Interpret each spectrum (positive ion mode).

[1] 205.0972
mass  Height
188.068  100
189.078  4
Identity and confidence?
Composition C11H13N2O2+; not identified further. A better scan would help confirm this. It comes off at 17.2 min. Collision energy 35.

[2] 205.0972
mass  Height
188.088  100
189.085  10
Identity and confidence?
Best ion formula, uncertain: C11H13N2O2+. A better scan would help confirm this. Much of the strong signal is not assigned to this ion. It comes off at 17.3 min. Collision energy 35.

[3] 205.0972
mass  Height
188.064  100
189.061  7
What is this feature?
Composition C11H13N2O2+; not identified further. A better scan would help confirm this. Much of the strong signal is not assigned to this ion. It comes off at 17.3 min. Collision energy 35.

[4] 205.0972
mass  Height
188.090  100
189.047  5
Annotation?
Best ion formula, uncertain: C11H13N2O2+. A better scan would help confirm this. Much of the strong signal is not assigned to this ion. It comes off at 17.4 min. Collision energy 35.

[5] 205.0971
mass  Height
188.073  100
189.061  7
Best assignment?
Best ion formula, uncertain: C11H13N2O2+. It comes off at 17.3 min. Collision energy 35.

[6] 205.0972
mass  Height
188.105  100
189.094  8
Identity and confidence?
Best ion formula, uncertain: C11H13N2O2+. A better scan would help confirm this. Much of the strong signal is not assigned to this ion. It comes off at 17.4 min. Collision energy 35.

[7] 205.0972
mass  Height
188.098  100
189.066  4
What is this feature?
Best ion formula, uncertain: C11H13N2O2+. A better scan would help confirm this. Much of the strong signal is not assigned to this ion. It comes off at 17.3 min. Collision energy 35.

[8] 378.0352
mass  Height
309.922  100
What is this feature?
Reads as inorganic or metal-containing ion. A better scan would help confirm this. It comes off at 17.4 min. Collision energy 35.

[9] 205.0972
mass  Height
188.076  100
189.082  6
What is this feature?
Best ion formula, uncertain: C11H13N2O2+. Much of the strong signal is not assigned to this ion. It comes off at 17.3 min. Collision energy 35.

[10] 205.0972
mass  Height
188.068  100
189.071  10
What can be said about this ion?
[M+H]+ of C11H12N2O2, probably Tryptophan, NC(Cc1c[nH]c2ccccc12)C(=O)O. It comes off at 17.3 min. Collision energy 35.

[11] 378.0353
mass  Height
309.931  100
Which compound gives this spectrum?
Reads as inorganic or metal-containing ion. A better scan would help confirm this. It comes off at 17.3 min. Collision energy 35.

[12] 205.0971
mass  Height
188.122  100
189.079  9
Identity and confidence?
Composition C11H13N2O2+; not identified further. A better scan would help confirm this. Much of the strong signal is not assigned to this ion. It comes off at 17.3 min. Collision energy 35.

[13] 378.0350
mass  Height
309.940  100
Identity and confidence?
Reads as inorganic or metal-containing ion. A better scan would help confirm this. It comes off at 17.2 min. Collision energy 35.

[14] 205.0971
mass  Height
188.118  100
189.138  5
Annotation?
Best ion formula, uncertain: C11H13N2O2+. Another ion of the same compound would help confirm this. Much of the strong signal is not assigned to this ion. It comes off at 17.2 min. Collision energy 35.

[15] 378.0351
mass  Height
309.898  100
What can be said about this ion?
Reads as inorganic or metal-containing ion. A better scan would help confirm this. It comes off at 17.3 min. Collision energy 35.

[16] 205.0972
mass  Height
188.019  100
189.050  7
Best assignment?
Composition C11H13N2O2+; not identified further. A better scan would help confirm this. Much of the strong signal is not assigned to this ion. It comes off at 17.4 min. Collision energy 35.

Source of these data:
Listed for the study as a whole: Jatropha curcas, blank sample
Mass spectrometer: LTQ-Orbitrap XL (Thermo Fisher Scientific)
This injection: isolate: KDRI2022_SE15_JC0001; dev stage: stage 1 (female flower-buds); tissue: fruit; organism: Jatropha curcas
Study: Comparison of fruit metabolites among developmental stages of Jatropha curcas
